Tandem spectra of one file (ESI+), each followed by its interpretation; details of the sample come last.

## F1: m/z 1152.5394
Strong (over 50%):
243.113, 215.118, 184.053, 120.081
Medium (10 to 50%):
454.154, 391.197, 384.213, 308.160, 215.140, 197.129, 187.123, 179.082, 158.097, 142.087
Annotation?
Small ions: 158.097 C11H12N+, 142.087 C7H12NO2+, 120.081 C8H10N+. Possible markers: 120.081 (phenylalanine immonium). RT = 9.3 min

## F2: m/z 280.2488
Strong (over 50%):
151.097 [C6H15O4+], 89.060
Medium (10 to 50%):
263.222 [C14H31O4+], 239.162, 133.086
Weak (up to 10%):
161.097, 107.070 [C4H11O3+]
What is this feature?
[M+NH4]+ of C14H30O4; a weak lead is 2-[2-(2-octoxyethoxy)ethoxy]ethanol, CCCCCCCCOCCOCCOCCO or something close to it. Estimated probability 0.52. RT = 9.5 min.
Candidates for C14H30O4 [M+NH4]+, with the chance of each: 0.43 2-[2-(2-octoxyethoxy)ethoxy]ethanol, CCCCCCCCOCCOCCOCCO; 0.57 something else

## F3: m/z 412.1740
Strong (over 50%):
235.073 [C10H16ClO4+]
Medium (10 to 50%):
317.212, 147.117 [C11H15+], 145.101 [C11H13+], 143.070 [C7H11O3+], 115.075 [C6H11O2+], 111.044 [C6H7O2+], 107.086 [C8H11+], 95.086 [C7H11+], 89.060 [C4H9O2+]
Weak (up to 10%):
299.201, 163.112 [C11H15O+], 161.081 [C7H13O4+], 135.117 [C10H15+]
Which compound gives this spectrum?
Best ion formula, uncertain: C17H31ClNO8+. Estimated probability 0.67. RT = 9.6 min

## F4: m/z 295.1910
Strong (over 50%):
221.117 [C13H17O3+], 85.029 [C4H5O2+]
Medium (10 to 50%):
295.192 [C17H27O4+ (precursor)], 277.217, 263.164 [C16H23O3+], 193.122 [C12H17O2+], 175.112 [C12H15O+], 147.117 [C11H15+], 133.101 [C10H13+], 121.101 [C9H13+], 107.086 [C8H11+], 101.023 [C4H5O3+], 95.086 [C7H11+], 93.070 [C7H9+]
Best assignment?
Composition C17H27O4+; not identified further. A better scan would help confirm this. Estimated probability 0.98. RT = 9.7 min

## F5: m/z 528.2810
Strong (over 50%):
331.191 [C20H27O4+], 313.180
Medium (10 to 50%):
271.133 [C17H19O3+], 255.138 [C17H19O2+], 227.143 [C16H19O+], 177.091 [C11H13O2+], 113.096 [C7H13O+], 111.081 [C7H11O+], 95.086 [C7H11+]
Weak (up to 10%):
285.185 [C19H25O2+], 243.138 [C16H19O2+], 229.123 [C15H17O2+], 185.096 [C13H13O+], 93.070 [C7H9+]
What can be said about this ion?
Ion C26H42NO10+, likely [M+NH4]+ of C26H38O10; structure open. Estimated probability 0.95. RT = 10.0 min

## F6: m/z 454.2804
Strong (over 50%):
299.201, 271.206 [C19H27O+], 191.107 [C12H15O2+], 171.102 [C9H15O3+], 165.128 [C11H17O+], 163.112 [C11H15O+], 137.096 [C9H13O+], 109.101 [C8H13+]
Medium (10 to 50%):
317.212 [C20H29O3+], 213.164 [C16H21+], 147.117 [C11H15+], 145.101 [C11H13+], 107.086 [C8H11+], 95.086 [C7H11+]
Identity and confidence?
Ion C24H40NO7+, likely [M+NH4]+ of C24H36O7; structure open. Estimated probability 0.98. RT = 10.1 min

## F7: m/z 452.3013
Strong (over 50%):
283.206
Medium (10 to 50%):
223.148 [C17H19+], 199.148 [C15H19+], 157.101 [C12H13+], 147.117 [C11H15+], 145.101 [C11H13+], 133.101 [C10H13+], 121.101 [C9H13+], 119.086 [C9H11+], 117.055 [C5H9O3+], 111.080 [C7H11O+], 107.086 [C8H11+], 105.070 [C8H9+], 93.070 [C7H9+]
What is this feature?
Ion C25H42NO6+, likely [M+NH4]+ of C25H38O6; structure open. Estimated probability 0.95. RT = 10.4 min

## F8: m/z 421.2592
Strong (over 50%):
301.216 [C20H29O2+], 165.128 [C11H17O+], 147.117 [C11H15+], 137.096 [C9H13O+]
Medium (10 to 50%):
349.235, 283.206 [C20H27O+], 119.086 [C9H11+], 109.101 [C8H13+], 107.086 [C8H11+], 105.070 [C8H9+], 95.086 [C7H11+], 95.049 [C6H7O+], 83.049 [C5H7O+], 81.070 [C6H9+]
Annotation?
Ion C24H37O6+, likely [M+H]+ of C24H36O6; structure open. Estimated probability 0.86. RT = 10.5 min

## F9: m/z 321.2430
Strong (over 50%):
303.232 [C20H31O2+]
Medium (10 to 50%):
321.242 [C20H33O3+ (precursor)], 285.221 [C20H29O+], 275.237 [C19H31O+], 191.143 [C13H19O+], 135.117 [C10H15+], 133.101 [C10H13+], 121.101 [C9H13+], 119.086 [C9H11+], 109.101 [C8H13+], 107.086 [C8H11+], 95.086 [C7H11+], 93.070 [C7H9+], 81.070 [C6H9+]
Annotation?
[M+H]+ of C20H32O3; a weak lead is 12,15-Epoxy-13,14-dimethyloctadeca-12,14,16-trienoic acid, CC=Cc1oc(CCCCCCCCCCC(=O)O)c(C)c1C or something close to it. Estimated probability 0.56. RT = 10.5 min.
Candidates for C20H32O3 [M+H]+, with the chance of each: 0.56 12,15-Epoxy-13,14-dimethyloctadeca-12,14,16-trienoic acid, CC=Cc1oc(CCCCCCCCCCC(=O)O)c(C)c1C; 0.06 6-Oxocativic acid, CC1=CC(=O)C2C(C)(C)CCCC2(C)C1CCC(C)CC(=O)O; 0.38 something else

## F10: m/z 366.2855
Strong (over 50%):
173.154 [C10H21O2+], 115.112 [C7H15O+]
Medium (10 to 50%):
317.211, 299.201, 271.205, 243.211, 119.086 [C9H11+], 117.091 [C6H13O2+], 107.086 [C8H11+], 105.070 [C8H9+], 95.086 [C7H11+], 91.054 [C7H7+], 89.060 [C4H9O2+], 81.070 [C6H9+]
What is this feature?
Ion C18H40NO6+, likely [M+NH4]+ of C18H36O6; structure open. Estimated probability 0.85. RT = 10.5 min

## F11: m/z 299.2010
Strong (over 50%):
299.201 [C20H27O2+ (precursor)]
Medium (10 to 50%):
281.189, 253.195 [C19H25+], 239.143 [C17H19O+], 211.148 [C16H19+], 197.133 [C15H17+], 157.101 [C12H13+], 145.101 [C11H13+], 133.101 [C10H13+], 119.086 [C9H11+], 109.101 [C8H13+], 107.086 [C8H11+], 95.086 [C7H11+], 81.070 [C6H9+]
Best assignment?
Composition C20H27O2+; not identified further. Estimated probability 1.00. RT = 10.6 min

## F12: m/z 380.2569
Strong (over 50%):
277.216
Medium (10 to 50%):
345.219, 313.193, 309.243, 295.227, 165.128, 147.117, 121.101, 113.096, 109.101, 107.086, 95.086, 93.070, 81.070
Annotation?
Neutral losses: H2O + NH3 to 345.219. Ranked ion formulas (unconfirmed): C18H39NO5P+ (score 0.63, explains 100%). If right, neutral C18H38NO5P, [M+H]+. Assuming C18H39NO5P+: peaks explained: 345.219 C18H34O4P+, 313.193 C17H30O3P+, 277.216 C18H29O2+, 165.128 C11H17O+, 147.117 C11H15+, 121.101 C9H13+, 113.096 C7H13O+, 109.101 C8H13+, 107.086 C8H11+, 95.086 C7H11+, 93.070 C7H9+, 81.070 C6H9+. RT = 10.6 min

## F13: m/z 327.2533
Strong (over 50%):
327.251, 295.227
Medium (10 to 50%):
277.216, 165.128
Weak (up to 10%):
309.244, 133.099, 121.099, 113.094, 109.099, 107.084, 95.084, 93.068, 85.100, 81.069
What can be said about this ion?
Neutral losses: CH4O to 295.227. Ranked ion formulas (unconfirmed): C19H35O4+ (score 0.85, explains 43%). If right, neutral C19H34O4, [M+H]+. Assuming C19H35O4+: main product ions: 295.227 C18H31O3+, 277.216 C18H29O2+, 165.128 C11H17O+. RT = 10.6 min

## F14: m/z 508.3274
Strong (over 50%):
508.328 [C28H46NO7+ (precursor)]
Medium (10 to 50%):
302.160 [C14H24NO6+], 300.144 [C14H22NO6+], 276.233 [C18H30NO+], 114.055 [C5H8NO2+], 109.101 [C8H13+], 95.086 [C7H11+]
Weak (up to 10%):
436.307 [C25H42NO5+], 207.174 [C14H23O+], 179.180 [C13H23+], 123.081 [C8H11O+], 107.086 [C8H11+], 97.065 [C6H9O+], 81.070 [C6H9+]
Annotation?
[M+H-H2O]+ of C28H47NO8; a weak lead is Tumonoic Acid B, CCCCCCCC=C(C)C(O)C(C)C(=O)N1CCCC1C(=O)OC(C(=O)OC(C)C(=O)O)C(C)CC or something close to it. Estimated probability 0.50. RT = 10.7 min.
Candidates for C28H47NO8 [M+H-H2O]+, with the chance of each: 0.11 Tumonoic Acid B, CCCCCCCC=C(C)C(O)C(C)C(=O)N1CCCC1C(=O)OC(C(=O)OC(C)C(=O)O)C(C)CC; 0.89 something else

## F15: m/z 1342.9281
Strong (over 50%):
663.454, 495.266 [C30H40O4P+]
Medium (10 to 50%):
607.391, 551.328, 439.204 [C26H32O4P+], 383.141 [C22H24O4P+]
Weak (up to 10%):
327.079 [C18H16O4P+]
Which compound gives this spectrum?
[2M+NH4]+ of C42H63O4P, probably Tris(2,4-di-tert-butylphenyl)phosphate, CC(C)(C)c1ccc(OP(=O)(Oc2ccc(C(C)(C)C)cc2C(C)(C)C)Oc2ccc(C(C)(C)C)cc2C(C)(C)C)c(C(C)(C)C)c1. This ion alone may not settle the call. Estimated probability 0.74. RT = 11.2 min

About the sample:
Source given for the study: environmental samples
Mass spectrometer: Q Exactive
Preparation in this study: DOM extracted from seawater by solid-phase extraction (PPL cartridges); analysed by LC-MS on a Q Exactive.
Method: Q Exactive LC-MS
Extract: solid-phase extraction (PPL)
Material: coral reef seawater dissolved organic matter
Setting: coral reef
Dataset: DOM - Curacao Coral Reef
Tags: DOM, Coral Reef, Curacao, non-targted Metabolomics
